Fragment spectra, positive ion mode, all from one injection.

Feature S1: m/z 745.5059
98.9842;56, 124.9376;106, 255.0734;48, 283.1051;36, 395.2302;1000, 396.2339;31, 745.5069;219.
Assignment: Composition C38H74NaO12+; not identified further. This ion alone may not settle the call. It comes off at 6.7 min.

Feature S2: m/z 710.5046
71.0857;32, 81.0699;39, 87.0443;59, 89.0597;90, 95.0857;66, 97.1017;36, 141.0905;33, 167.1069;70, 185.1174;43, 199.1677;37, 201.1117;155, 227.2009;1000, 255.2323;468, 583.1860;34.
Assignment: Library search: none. Tentative formulas, best first: C36H72NO12+ 0.70. Top candidate: [M+NH4]+ of C36H68O12. Under C36H72NO12+: fragment formulas: 255.2323 C16H31O2+, 227.2009 C14H27O2+, 201.1117 C10H17O4+, 185.1174 C10H17O3+, 167.1069 C10H15O2+, 95.0857 C7H11+, 89.0597 C4H9O2+, 87.0443 C4H7O2+. It comes off at 6.5 min.

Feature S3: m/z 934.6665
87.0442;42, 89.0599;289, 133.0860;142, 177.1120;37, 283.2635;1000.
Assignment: [M+NH4]+ of C46H92O17; probably CCCCCCCCCCCCCCCC(=O)OCCOCCOCCOCCOCCOCCOCCOCCOCCOCCOCCOCCOCCOCCOCCO or a near isomer. Likely class: Fatty Acyls. It comes off at 6.5 min.
Ranked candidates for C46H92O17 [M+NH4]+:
CCCCCCCCCCCCCCCC(=O)OCCOCCOCCOCCOCCOCCOCCOCCOCCOCCOCCOCCOCCOCCOCCO, p=0.71
other, p=0.29
Fragment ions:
87.0442: C4H7O2+
89.0599: C4H9O2+
133.0860: C6H13O3+
283.2635: C18H35O2+

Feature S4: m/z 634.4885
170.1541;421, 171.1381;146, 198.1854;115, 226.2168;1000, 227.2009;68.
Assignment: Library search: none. Tentative formulas, best first: C34H68NO9+ 0.87. Top candidate: [M+NH4]+ of C34H64O9. Under C34H68NO9+: assigned ions: 227.2009 C14H27O2+, 226.2168 C14H28NO+, 198.1854 C12H24NO+, 171.1381 C10H19O2+, 170.1541 C10H20NO+. It comes off at 6.6 min.

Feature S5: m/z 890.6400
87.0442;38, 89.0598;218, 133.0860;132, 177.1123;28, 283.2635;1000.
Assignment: [M+NH4]+ of C44H88O16; probably CCCCCCCCCCCCCCCC(=O)OCCOCCOCCOCCOCCOCCOCCOCCOCCOCCOCCOCCOCCOCCO or a near isomer. It comes off at 6.5 min.
Ranked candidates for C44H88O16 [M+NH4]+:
CCCCCCCCCCCCCCCC(=O)OCCOCCOCCOCCOCCOCCOCCOCCOCCOCCOCCOCCOCCOCCO, p=0.73
other, p=0.27
Fragment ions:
89.0598: C4H9O2+
133.0860: C6H13O3+
283.2635: C18H35O2+

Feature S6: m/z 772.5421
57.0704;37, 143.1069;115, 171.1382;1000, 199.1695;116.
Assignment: Tentatively CCCCCCCC(=O)OCCOCCOCCOCCOCCOCCOCCOCCOCCOCCOCCOC(=O)CCCCCCC or a related isomer (C38H74O14, [M+NH4]+). It comes off at 6.2 min.
Ranked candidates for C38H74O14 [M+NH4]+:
CCCCCCCC(=O)OCCOCCOCCOCCOCCOCCOCCOCCOCCOCCOCCOC(=O)CCCCCCC, p=0.28
CCCCCCCCCC(=O)OCCOCCOCCOCCOCCOCCOCCOCCOCCOCCOCCOC(=O)CCCCC, p=0.24
CCCCCCCC(=O)OCCOCCOCCOCCOCCOCCOCCOCCOCCOCCOCCOC(=O)C(CC)CCCC, p=0.14
CCCCC(CC)C(=O)OCCOCCOCCOCCOCCOCCOCCOCCOCCOCCOCCOC(=O)C(CC)CCCC, p=0.05
other, p=0.29
Fragment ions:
143.1069: C8H15O2+
171.1382: C10H19O2+
199.1695: C12H23O2+

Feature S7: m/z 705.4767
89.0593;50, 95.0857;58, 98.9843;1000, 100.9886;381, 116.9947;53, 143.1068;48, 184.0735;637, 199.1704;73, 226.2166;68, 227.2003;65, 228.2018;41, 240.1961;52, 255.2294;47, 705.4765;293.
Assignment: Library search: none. No formula scored well. Small ions: 95.0857 C7H11+, 89.0593 C4H9O2+. It comes off at 6.4 min.

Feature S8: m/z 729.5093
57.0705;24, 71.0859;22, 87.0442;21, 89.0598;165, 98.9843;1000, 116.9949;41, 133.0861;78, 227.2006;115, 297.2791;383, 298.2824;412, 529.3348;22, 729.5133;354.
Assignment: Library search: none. No formula scored well. Small ions: 133.0861 C6H13O3+, 89.0598 C4H9O2+. It comes off at 6.8 min.

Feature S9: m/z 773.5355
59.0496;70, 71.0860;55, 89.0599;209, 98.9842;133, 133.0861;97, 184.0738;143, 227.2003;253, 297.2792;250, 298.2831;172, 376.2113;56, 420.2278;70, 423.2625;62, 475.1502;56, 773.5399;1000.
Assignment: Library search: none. No formula scored well. Small ions: 133.0861 C6H13O3+, 89.0599 C4H9O2+, 71.0860 C5H11+, 59.0496 C3H7O+. It comes off at 6.8 min.

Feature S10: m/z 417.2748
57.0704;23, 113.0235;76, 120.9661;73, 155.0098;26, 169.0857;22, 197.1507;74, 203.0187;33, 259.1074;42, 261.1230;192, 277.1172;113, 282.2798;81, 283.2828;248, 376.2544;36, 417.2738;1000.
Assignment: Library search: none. No formula scored well. Small ions: 113.0235 C5H5O3+, 57.0704 C4H9+. It comes off at 6.3 min.

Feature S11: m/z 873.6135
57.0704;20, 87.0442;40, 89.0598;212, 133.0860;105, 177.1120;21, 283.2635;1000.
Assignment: Tentatively CCCCCCCCCCCCCCCC(=O)OCCOCCOCCOCCOCCOCCOCCOCCOCCOCCOCCOCCOCCOCCO or a related isomer (C44H88O16, [M+H]+). It comes off at 6.5 min.
Ranked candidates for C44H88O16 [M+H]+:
CCCCCCCCCCCCCCCC(=O)OCCOCCOCCOCCOCCOCCOCCOCCOCCOCCOCCOCCOCCOCCO, p=0.63
other, p=0.37
Fragment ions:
87.0442: C4H7O2+
89.0598: C4H9O2+
133.0860: C6H13O3+
283.2635: C18H35O2+

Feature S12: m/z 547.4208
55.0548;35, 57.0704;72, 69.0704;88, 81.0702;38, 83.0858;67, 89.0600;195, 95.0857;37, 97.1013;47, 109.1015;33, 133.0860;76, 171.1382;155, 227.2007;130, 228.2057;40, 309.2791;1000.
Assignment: Tentatively CCCCCCCCC=CCCCCCCCC(=O)OCCOCCOCCOCCOCCOCCO or a related isomer (C30H58O8, [M+H]+). It comes off at 6.8 min.
Ranked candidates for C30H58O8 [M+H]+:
CCCCCCCCC=CCCCCCCCC(=O)OCCOCCOCCOCCOCCOCCO, p=0.52
other, p=0.48
Fragment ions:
57.0704: C4H9+
69.0704: C5H9+
83.0858: C6H11+
97.1013: C7H13+
171.1382: C10H19O2+
227.2007: C14H27O2+
309.2791: C20H37O2+

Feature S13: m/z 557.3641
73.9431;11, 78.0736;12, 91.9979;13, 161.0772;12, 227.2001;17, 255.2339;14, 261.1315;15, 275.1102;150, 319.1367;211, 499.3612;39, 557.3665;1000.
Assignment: [M+Na]+ of C28H54O9; probably CCCCCCCCCCCCCCCC(=O)OCCOCCOCCOCCOCCOCC(=O)O or a near isomer. It comes off at 6.6 min.
Ranked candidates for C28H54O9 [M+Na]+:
CCCCCCCCCCCCCCCC(=O)OCCOCCOCCOCCOCCOCC(=O)O, p=0.72
other, p=0.28
Fragment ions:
227.2001: C14H27O2+
261.1315: C10H22NaO6+
275.1102: C10H20NaO7+
319.1367: C12H24NaO8+
499.3612: C26H52NaO7+
557.3665: C28H54NaO9+ (precursor)

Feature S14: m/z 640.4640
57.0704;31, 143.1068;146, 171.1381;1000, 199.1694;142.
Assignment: Tentatively CCCCCCCC(=O)OCCOCCOCCOCCOCCOCCOCCOCCOC(=O)CCCCCCC or a related isomer (C32H62O11, [M+NH4]+). Likely class: Fatty Acyls. It comes off at 6.3 min.
Ranked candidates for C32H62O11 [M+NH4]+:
CCCCCCCC(=O)OCCOCCOCCOCCOCCOCCOCCOCCOC(=O)CCCCCCC, p=0.35
CCCCCCCCCC(=O)OCCOCCOCCOCCOCCOCCOCCOCCOC(=O)CCCCC, p=0.32
other, p=0.33
Fragment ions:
143.1068: C8H15O2+
171.1381: C10H19O2+
199.1694: C12H23O2+

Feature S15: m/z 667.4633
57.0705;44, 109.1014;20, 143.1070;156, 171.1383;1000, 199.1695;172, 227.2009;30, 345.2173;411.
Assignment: Best ion formula, uncertain: C34H67O12+. It comes off at 6.3 min.
Ranked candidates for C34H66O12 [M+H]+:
CCCCCCCCCC(=O)OCCOCCOCCOCCOCCOCCOCCOCCOCCOC(=O)CCCCC, p=0.18
CCCCCCCC(=O)OCCOCCOCCOCCOCCOCCOCCOCCOCCOC(=O)CCCCCCC, p=0.09
other, p=0.73
Fragment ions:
57.0705: C4H9+
143.1070: C8H15O2+
171.1383: C10H19O2+
199.1695: C12H23O2+

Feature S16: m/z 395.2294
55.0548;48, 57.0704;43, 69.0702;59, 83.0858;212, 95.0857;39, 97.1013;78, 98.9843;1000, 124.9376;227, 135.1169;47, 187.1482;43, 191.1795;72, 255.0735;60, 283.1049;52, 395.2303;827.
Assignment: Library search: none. No formula scored well. Small ions: 97.1013 C7H13+, 83.0858 C6H11+, 69.0702 C5H9+. It comes off at 6.4 min.

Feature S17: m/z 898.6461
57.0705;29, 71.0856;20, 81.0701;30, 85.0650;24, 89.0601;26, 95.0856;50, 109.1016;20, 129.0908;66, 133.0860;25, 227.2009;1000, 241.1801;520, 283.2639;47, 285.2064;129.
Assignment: Best ion formula, uncertain: C46H92NO15+. It comes off at 6.8 min.
Fragment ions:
95.0856: C7H11+
129.0908: C7H13O2+
227.2009: C14H27O2+
241.1801: C14H25O3+
283.2639: C18H35O2+
285.2064: C16H29O4+

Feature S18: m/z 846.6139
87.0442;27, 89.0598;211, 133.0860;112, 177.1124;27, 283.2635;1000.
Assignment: [M+NH4]+ of C42H84O15; probably CCCCCCCCCCCCCCCC(=O)OCCOCCOCCOCCOCCOCCOCCOCCOCCOCCOCCOCCOCCO or a near isomer. Likely class: Fatty Acyls. It comes off at 6.5 min.
Ranked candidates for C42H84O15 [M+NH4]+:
CCCCCCCCCCCCCCCC(=O)OCCOCCOCCOCCOCCOCCOCCOCCOCCOCCOCCOCCOCCO, p=0.74
other, p=0.26
Fragment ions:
89.0598: C4H9O2+
133.0860: C6H13O3+
283.2635: C18H35O2+

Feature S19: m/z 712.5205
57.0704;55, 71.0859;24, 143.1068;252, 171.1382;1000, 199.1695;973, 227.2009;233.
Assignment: Tentatively CCCCCCCCCC(=O)OCCOCCOCCOCCOCCOCCOCCOCCOCCOC(=O)CCCCCCC (C36H70O12, [M+NH4]+). It comes off at 6.7 min.
Ranked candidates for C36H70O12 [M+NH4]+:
CCCCCCCCCC(=O)OCCOCCOCCOCCOCCOCCOCCOCCOCCOC(=O)CCCCCCC, p=0.67
CCCCCCCCCC(=O)OCCOCCOCCOCCOCCOCCOCCOCCOCCOC(=O)C(CC)CCCC, p=0.14
CCCCCCCCCCCC(=O)OCCOCCOCCOCCOCCOCCOCCOCCOCCOC(=O)CCCCC, p=0.03
other, p=0.16
Fragment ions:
57.0704: C4H9+
143.1068: C8H15O2+
171.1382: C10H19O2+
199.1695: C12H23O2+
227.2009: C14H27O2+

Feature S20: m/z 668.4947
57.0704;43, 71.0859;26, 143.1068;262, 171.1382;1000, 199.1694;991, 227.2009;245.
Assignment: Tentatively CCCCCCCCCC(=O)OCCOCCOCCOCCOCCOCCOCCOCCOC(=O)CCCCCCC (C34H66O11, [M+NH4]+). It comes off at 6.7 min.
Ranked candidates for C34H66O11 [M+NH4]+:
CCCCCCCCCC(=O)OCCOCCOCCOCCOCCOCCOCCOCCOC(=O)CCCCCCC, p=0.52
CCCCCCCCCC(=O)OCCOCCOCCOCCOCCOCCOCCOCCOC(=O)C(CC)CCCC, p=0.18
other, p=0.30
Fragment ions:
57.0704: C4H9+
143.1068: C8H15O2+
171.1382: C10H19O2+
199.1694: C12H23O2+
227.2009: C14H27O2+

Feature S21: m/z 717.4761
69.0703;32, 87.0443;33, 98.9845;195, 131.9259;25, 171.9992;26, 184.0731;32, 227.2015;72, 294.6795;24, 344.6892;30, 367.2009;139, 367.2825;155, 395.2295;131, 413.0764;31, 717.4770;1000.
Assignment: Tentatively CCCCCCCCCC(=O)OCCOCCOCCOCCOCCOCCOCCOCCOCCOC(=O)CCCCCCC (C36H70O12, [M+Na]+). This ion alone may not settle the call. It comes off at 6.7 min.
Fragment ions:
69.0703: C5H9+
87.0443: C4H7O2+
184.0731: C9H12O4+•
227.2015: C14H27O2+
367.2825: C20H40NaO4+
395.2295: C18H35O9+
717.4770: C36H70NaO12+ (precursor)

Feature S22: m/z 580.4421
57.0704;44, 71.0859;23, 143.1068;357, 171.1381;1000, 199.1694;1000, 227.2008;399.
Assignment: [M+NH4]+ of C30H58O9, probably CCCCCCCCCC(=O)OCCOCCOCCOCCOCCOCCOC(=O)CCCCCCC. It comes off at 6.8 min.
Ranked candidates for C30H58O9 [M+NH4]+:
CCCCCCCCCC(=O)OCCOCCOCCOCCOCCOCCOC(=O)CCCCCCC, p=0.74
CCCCCCCCCC(=O)OCCOCCOCCOCCOCCOCCOC(=O)C(CC)CCCC, p=0.06
other, p=0.20
Fragment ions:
57.0704: C4H9+ from *CCCC
143.1068: C8H15O2+ from *OC(=O)CCCCCCC
171.1381: C10H19O2+
199.1694: C12H23O2+ from *CCOC(=O)CCCCCCCCC
227.2008: C14H27O2+

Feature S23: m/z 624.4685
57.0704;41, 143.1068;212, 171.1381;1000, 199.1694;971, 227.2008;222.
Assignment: Tentatively CCCCCCCCCC(=O)OCCOCCOCCOCCOCCOCCOCCOC(=O)CCCCCCC (C32H62O10, [M+NH4]+). Likely class: Fatty Acyls. It comes off at 6.7 min.
Ranked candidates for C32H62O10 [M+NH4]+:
CCCCCCCCCC(=O)OCCOCCOCCOCCOCCOCCOCCOC(=O)CCCCCCC, p=0.53
CCCCCCCCCC(=O)OCCOCCOCCOCCOCCOCCOCCOC(=O)C(CC)CCCC, p=0.15
other, p=0.32
Fragment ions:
57.0704: C4H9+
143.1068: C8H15O2+
171.1381: C10H19O2+
199.1694: C12H23O2+
227.2008: C14H27O2+

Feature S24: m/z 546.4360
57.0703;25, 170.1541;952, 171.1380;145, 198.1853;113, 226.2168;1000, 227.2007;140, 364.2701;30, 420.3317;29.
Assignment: Best ion formula, uncertain: C30H60NO7+. This ion alone may not settle the call. It comes off at 6.6 min.
Fragment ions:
170.1541: C10H20NO+
171.1380: C10H19O2+
198.1853: C12H24NO+
226.2168: C14H28NO+
227.2007: C14H27O2+

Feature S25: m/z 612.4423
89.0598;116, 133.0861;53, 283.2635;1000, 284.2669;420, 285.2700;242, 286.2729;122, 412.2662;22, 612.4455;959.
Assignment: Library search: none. No formula scored well. Small ions: 133.0861 C6H13O3+, 89.0598 C4H9O2+. It comes off at 6.6 min.

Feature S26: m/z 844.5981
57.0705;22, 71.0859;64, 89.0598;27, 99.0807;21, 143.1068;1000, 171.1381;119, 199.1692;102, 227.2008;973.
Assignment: Tentatively CCCCCCCCCCCC(=O)OCCOCCOCCOCCOCCOCCOCCOCCOCCOCCOCCOCCOC(=O)CCCCC or a related isomer (C42H82O15, [M+NH4]+). It comes off at 6.6 min.
Ranked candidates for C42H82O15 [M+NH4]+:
CCCCCCCCCCCC(=O)OCCOCCOCCOCCOCCOCCOCCOCCOCCOCCOCCOCCOC(=O)CCCCC, p=0.59
other, p=0.41
Fragment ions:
71.0859: C5H11+
143.1068: C8H15O2+
171.1381: C10H19O2+
199.1692: C12H23O2+
227.2008: C14H27O2+

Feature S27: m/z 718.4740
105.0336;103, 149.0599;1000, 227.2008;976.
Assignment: Tentatively CCCCCCCCCCCC(=O)OCCOCCOCCOCCOCCOCCOCCOCCOCCOC(=O)c1ccccc1 or a related isomer (C37H64O12, [M+NH4]+). It comes off at 6.5 min.
Ranked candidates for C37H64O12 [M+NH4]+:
CCCCCCCCCCCC(=O)OCCOCCOCCOCCOCCOCCOCCOCCOCCOC(=O)c1ccccc1, p=0.67
other, p=0.33
Fragment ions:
105.0336: C7H5O+
149.0599: C9H9O2+
227.2008: C14H27O2+

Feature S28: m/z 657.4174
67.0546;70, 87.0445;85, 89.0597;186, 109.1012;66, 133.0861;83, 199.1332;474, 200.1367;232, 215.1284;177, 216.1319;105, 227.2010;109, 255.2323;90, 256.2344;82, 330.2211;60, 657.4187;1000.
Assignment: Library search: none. No formula scored well. Small ions: 133.0861 C6H13O3+, 109.1012 C8H13+, 89.0597 C4H9O2+, 87.0445 C4H7O2+, 67.0546 C5H7+. It comes off at 6.2 min.

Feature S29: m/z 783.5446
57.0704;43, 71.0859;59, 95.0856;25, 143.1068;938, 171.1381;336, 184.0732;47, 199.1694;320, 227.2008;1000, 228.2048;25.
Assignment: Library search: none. No formula scored well. Small ions: 171.1381 C10H19O2+, 143.1068 C8H15O2+, 71.0859 C5H11+. It comes off at 6.6 min.

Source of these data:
Organism or sample type: Homo sapiens
Instrument: Q Exactive
Study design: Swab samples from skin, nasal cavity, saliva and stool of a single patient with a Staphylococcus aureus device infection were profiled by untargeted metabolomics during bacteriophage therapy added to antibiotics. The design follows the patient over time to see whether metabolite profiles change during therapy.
Clinical group: Staphylococcus aureus device infection
Time: day 18
Extract: methanol-water (4:1)
Treatment: bacteriophage therapy with antibiotics
Material: saliva swab
Method: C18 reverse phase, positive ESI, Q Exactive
Project: Bacteriophage
